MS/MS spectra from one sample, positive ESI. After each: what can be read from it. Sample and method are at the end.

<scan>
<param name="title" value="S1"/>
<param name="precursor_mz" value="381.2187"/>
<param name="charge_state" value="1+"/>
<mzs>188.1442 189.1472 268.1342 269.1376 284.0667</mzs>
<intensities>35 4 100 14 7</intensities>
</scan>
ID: Tentative formulas, best first: C23H29N2O3+ 0.82. Top candidate: [M+H]+ of C23H28N2O3. If C23H29N2O3+: fragments: 268.1342 C17H18NO2+, 188.1442 C13H18N+. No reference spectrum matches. Eluted at 17.5 min.

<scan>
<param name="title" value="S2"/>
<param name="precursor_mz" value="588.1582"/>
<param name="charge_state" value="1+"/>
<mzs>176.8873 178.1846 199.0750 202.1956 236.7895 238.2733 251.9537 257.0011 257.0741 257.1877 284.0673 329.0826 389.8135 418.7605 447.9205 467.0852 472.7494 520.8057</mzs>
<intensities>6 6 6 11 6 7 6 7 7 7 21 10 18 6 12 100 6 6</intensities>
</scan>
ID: Tentative formulas, best first: C24H30NO16+ 0.39. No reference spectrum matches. Eluted at 26.2 min.

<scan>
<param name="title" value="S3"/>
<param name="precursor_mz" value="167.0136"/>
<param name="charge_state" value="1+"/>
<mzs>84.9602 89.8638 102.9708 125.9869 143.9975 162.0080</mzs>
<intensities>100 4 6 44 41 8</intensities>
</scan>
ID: Reads as inorganic or metal-containing ion. (p = 0.80). Eluted at 26.8 min.

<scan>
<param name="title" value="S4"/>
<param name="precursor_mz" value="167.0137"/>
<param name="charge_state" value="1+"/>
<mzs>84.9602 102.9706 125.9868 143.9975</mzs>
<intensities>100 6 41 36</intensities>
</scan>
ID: Reads as inorganic or metal-containing ion. (p = 0.80). Eluted at 28.2 min.

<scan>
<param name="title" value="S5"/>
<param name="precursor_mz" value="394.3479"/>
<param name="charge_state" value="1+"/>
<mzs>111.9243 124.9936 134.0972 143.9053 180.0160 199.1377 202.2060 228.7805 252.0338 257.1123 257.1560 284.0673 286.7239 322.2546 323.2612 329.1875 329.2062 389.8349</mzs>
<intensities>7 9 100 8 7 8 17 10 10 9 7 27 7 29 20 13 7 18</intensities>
<annotation>"" "" "C9H12N+" "" "" "" "" "" "" "" "" "" "" "C23H32N+ (loss of C5H12)" "C23H33N+•" "" "" ""</annotation>
</scan>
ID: Likely formula C28H43N ([M+H]+, ion C28H44N+). Class: Benzene and substituted derivatives. (p = 0.83). Eluted at 31.7 min.
Possible structures for C28H43N [M+H]+ (probability): DODPA, CC(C)(C)CC(C)(C)c1ccc(Nc2ccc(C(C)(C)CC(C)(C)C)cc2)cc1 30%; CCC(C)CC(C)(C)c1ccc(Nc2ccc(C(C)(C)CC(C)(C)C)cc2)cc1 3%; none of these 67%

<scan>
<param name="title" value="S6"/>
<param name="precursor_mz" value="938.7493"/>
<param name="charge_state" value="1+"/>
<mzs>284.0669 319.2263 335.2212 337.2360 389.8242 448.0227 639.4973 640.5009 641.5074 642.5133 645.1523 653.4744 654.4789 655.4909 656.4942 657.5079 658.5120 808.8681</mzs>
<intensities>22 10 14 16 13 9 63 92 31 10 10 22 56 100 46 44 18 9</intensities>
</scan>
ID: Best ion formula, uncertain: C57H102NaO8+. Eluted at 35.8 min.

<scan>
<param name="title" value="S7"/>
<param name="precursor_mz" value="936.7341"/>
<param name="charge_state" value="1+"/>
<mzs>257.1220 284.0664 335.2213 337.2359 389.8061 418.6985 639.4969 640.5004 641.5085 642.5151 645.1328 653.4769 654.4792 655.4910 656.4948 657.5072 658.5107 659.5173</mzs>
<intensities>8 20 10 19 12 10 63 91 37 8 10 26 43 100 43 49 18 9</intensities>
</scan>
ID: Best ion formula, uncertain: C57H100NaO8+. Eluted at 35.9 min.

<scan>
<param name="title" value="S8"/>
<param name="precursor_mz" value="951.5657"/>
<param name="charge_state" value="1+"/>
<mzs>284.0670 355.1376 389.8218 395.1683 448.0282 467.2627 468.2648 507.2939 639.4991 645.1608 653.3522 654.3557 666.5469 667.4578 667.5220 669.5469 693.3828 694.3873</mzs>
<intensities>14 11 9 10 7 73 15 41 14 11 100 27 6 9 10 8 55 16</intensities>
<annotation>"C14H13NaO5+•" "C15H24NaO8+" "" "C18H28NaO8+" "" "C23H40NaO8+" "" "C26H44NaO8+" "" "" "" "" "" "C39H64NaO7+" "" "" "C35H58NaO12+" ""</annotation>
</scan>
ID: Best ion formula, uncertain: C49H84NaO16+. (p = 0.53). Eluted at 36.4 min.

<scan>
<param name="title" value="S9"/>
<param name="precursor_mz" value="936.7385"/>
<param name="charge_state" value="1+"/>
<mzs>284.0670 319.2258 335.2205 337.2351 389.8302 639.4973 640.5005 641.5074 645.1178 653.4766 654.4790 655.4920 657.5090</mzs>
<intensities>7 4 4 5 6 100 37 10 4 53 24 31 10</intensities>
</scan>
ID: Best ion formula, uncertain: C57H100NaO8+. Eluted at 37.1 min.

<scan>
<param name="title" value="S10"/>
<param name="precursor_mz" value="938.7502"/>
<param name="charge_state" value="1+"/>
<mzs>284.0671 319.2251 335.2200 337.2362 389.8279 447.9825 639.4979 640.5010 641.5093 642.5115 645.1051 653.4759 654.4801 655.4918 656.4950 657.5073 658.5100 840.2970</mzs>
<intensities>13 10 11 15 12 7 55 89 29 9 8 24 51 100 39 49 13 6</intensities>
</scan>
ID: Best ion formula, uncertain: C57H102NaO8+. Eluted at 37.3 min.

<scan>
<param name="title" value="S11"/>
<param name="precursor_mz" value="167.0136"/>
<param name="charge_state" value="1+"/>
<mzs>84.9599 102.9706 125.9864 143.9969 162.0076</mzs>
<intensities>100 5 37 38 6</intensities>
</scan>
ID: Reads as inorganic or metal-containing ion. (p = 0.80). Eluted at 42.4 min.

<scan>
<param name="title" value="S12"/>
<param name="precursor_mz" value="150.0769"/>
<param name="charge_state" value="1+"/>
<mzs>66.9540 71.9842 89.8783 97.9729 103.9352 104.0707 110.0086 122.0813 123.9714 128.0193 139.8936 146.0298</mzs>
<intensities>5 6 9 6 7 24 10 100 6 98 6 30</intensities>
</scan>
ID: The ion is C5H12NO4+. Some main peaks are unassigned, so the spectrum may be mixed. Eluted at 42.8 min.

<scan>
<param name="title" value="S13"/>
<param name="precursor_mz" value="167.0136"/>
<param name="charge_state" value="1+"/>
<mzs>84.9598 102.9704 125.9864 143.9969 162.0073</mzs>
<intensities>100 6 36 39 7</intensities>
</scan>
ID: Reads as inorganic or metal-containing ion. (p = 0.80). Eluted at 43.1 min.

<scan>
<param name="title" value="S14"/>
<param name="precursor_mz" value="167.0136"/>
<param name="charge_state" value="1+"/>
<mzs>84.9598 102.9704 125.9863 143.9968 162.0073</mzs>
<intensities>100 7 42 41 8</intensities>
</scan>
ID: Reads as inorganic or metal-containing ion. (p = 0.80). Eluted at 44.3 min.

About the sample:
Organism listed for the study: Actinobacteria
Dataset: Awakening ancient polar Actinobacteria: diversity, evolution and specialized metabolite potential
